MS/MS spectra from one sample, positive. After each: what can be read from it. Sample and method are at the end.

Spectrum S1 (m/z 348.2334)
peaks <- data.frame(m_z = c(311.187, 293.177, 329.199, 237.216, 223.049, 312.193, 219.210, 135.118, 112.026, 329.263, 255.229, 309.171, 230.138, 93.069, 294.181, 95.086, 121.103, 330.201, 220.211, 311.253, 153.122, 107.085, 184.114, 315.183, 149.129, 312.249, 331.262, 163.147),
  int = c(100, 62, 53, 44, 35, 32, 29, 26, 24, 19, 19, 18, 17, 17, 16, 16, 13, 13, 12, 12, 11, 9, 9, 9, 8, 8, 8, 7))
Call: Fragments with one fitting formula: 135.118 C10H15+, 121.103 C9H13+. No confident formula. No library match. RT 406 s.

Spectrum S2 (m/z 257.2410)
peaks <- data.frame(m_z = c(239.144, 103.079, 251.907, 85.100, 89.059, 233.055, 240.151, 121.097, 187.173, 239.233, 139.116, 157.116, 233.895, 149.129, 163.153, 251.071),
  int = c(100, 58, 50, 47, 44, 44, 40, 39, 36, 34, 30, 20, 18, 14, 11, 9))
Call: No confident formula. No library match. RT 457 s.

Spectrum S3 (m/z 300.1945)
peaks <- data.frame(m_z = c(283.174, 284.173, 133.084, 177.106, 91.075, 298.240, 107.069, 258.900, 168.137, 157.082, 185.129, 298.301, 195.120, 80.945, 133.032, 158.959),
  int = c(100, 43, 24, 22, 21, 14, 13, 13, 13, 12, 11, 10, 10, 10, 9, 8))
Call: Ion formula probably C19H26NO2+. A better scan would help confirm this. Some main peaks are unassigned, so the spectrum may be mixed. RT 580 s.

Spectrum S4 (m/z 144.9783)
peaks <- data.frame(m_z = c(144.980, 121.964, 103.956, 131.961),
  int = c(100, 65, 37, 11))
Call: Likely inorganic or metal-containing ion. A better scan would help confirm this. RT 549 s.

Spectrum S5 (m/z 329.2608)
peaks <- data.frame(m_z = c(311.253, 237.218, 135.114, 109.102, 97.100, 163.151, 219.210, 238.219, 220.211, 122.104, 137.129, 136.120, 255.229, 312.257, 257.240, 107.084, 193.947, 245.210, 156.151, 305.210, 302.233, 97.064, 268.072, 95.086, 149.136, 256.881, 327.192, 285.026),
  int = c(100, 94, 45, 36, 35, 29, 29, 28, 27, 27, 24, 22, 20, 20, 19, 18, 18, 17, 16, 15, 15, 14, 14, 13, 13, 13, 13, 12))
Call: Ion formula probably C21H33N2O+. Some main peaks are unassigned, so the spectrum may be mixed. RT 398 s.

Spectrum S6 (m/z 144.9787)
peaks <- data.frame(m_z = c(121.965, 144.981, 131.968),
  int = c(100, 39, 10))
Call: Likely inorganic or metal-containing ion. A better scan would help confirm this. RT 547 s.

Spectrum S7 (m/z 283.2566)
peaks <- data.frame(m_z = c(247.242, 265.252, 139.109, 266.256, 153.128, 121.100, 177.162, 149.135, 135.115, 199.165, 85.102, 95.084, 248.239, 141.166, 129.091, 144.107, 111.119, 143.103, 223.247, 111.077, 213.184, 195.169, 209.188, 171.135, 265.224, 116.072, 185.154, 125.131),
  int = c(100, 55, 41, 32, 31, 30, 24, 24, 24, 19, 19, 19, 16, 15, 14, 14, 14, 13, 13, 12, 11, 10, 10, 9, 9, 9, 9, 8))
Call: No confident formula. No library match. RT 463 s.

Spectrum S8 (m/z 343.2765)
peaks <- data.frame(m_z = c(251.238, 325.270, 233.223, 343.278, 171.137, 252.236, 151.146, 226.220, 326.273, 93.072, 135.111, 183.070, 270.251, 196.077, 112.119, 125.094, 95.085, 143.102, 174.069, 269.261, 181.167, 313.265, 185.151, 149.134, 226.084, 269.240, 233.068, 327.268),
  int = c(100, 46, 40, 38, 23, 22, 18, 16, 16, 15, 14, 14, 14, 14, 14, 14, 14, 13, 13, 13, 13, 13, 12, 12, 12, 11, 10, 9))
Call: Precursor loses CH2O to 313.265. Fragments with one fitting formula: 149.134 C11H17+, 135.111 C5H15N2O2+. No confident formula. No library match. RT 425 s.

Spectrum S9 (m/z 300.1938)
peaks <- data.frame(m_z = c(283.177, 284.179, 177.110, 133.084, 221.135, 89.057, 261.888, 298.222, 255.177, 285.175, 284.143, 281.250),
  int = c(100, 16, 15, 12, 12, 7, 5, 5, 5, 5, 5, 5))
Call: Ion formula probably C19H26NO2+. A better scan would help confirm this. Some main peaks are unassigned, so the spectrum may be mixed. RT 548 s.

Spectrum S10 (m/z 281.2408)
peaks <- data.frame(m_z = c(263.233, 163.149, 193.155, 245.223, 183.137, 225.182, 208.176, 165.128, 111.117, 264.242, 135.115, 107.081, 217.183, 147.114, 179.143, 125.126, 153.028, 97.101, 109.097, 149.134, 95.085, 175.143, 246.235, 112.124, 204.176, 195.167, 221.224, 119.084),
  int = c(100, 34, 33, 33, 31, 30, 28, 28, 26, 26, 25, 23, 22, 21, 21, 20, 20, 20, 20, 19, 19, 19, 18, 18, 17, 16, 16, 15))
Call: No confident formula. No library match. RT 439 s.

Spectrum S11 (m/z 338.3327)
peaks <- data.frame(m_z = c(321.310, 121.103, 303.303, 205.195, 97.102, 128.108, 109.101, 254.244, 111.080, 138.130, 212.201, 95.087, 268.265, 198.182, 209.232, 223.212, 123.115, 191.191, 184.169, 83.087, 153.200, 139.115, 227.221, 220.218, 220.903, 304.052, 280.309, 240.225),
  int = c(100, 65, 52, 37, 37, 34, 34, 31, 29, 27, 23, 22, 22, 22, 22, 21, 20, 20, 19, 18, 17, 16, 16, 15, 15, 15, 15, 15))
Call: Fragments with one fitting formula: 121.103 C9H13+, 97.102 C7H13+, 95.087 C7H11+, 83.087 C6H11+. No confident formula. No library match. RT 502 s.

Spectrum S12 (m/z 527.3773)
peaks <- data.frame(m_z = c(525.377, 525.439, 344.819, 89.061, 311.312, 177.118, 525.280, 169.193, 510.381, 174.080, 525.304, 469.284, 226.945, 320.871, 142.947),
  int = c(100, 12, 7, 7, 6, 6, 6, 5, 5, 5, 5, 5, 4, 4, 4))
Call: Ion formula probably C33H51O5+. A better scan would help confirm this. RT 476 s.

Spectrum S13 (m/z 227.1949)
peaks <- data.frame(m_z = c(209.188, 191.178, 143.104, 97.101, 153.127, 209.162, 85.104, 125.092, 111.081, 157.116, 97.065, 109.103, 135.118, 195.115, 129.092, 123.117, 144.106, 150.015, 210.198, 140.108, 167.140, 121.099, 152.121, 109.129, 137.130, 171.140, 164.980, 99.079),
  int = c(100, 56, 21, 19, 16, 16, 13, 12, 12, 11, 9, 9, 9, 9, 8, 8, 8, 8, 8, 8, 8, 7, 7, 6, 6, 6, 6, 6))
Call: No confident formula. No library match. RT 392 s.

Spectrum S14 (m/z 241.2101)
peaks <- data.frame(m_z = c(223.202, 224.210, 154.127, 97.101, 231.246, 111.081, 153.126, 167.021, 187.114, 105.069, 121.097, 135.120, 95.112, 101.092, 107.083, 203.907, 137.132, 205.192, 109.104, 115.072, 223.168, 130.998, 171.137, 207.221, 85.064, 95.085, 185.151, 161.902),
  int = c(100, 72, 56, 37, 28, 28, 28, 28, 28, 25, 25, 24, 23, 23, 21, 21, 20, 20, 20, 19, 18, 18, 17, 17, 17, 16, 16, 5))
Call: Precursor loses H2S to 207.221. No confident formula. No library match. RT 413 s.

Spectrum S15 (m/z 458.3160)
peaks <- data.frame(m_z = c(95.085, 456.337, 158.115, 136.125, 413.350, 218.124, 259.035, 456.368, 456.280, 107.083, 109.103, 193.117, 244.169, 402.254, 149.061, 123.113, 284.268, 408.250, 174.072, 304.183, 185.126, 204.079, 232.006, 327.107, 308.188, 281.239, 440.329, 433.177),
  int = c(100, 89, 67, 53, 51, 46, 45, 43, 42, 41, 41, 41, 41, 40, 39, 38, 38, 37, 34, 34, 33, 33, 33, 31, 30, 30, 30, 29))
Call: Precursor loses C4H8 to 402.254. Fragments with one fitting formula: 109.103 C8H13+. No confident formula. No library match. RT 422 s.

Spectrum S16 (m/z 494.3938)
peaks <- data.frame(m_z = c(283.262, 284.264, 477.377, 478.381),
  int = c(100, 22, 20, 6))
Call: Tentative formulas, best first: C33H52NO2+ (76% of fragment height). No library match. RT 457 s.

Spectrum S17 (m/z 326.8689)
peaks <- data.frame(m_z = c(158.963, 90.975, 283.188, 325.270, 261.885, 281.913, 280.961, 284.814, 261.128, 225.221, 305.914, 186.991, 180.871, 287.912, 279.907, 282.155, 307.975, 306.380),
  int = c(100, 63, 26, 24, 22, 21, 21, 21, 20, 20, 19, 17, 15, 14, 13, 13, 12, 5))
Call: Likely inorganic or metal-containing ion. A better scan would help confirm this. RT 561 s.

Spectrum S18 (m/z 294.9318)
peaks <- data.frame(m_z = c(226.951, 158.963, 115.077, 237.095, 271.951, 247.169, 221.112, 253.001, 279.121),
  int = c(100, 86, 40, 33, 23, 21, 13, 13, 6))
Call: Likely inorganic or metal-containing ion. A better scan would help confirm this. RT 566 s.

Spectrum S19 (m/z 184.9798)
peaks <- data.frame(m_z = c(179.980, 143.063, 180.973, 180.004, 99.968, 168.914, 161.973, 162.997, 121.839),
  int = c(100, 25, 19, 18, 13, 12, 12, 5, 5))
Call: Likely inorganic or metal-containing ion. A better scan would help confirm this. RT 560 s.

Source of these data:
Organism: Homo sapiens
Instrument: maXis
Study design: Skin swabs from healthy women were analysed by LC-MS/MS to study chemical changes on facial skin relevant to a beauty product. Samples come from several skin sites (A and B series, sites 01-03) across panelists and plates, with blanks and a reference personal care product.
Run details: clinical group: healthy; material: facial skin swab; extract: ethanol-water 1:1; method: C18 reverse phase, ESI positive, maXis
Project: Shiseido skin samples
Keywords: skin, beauty products
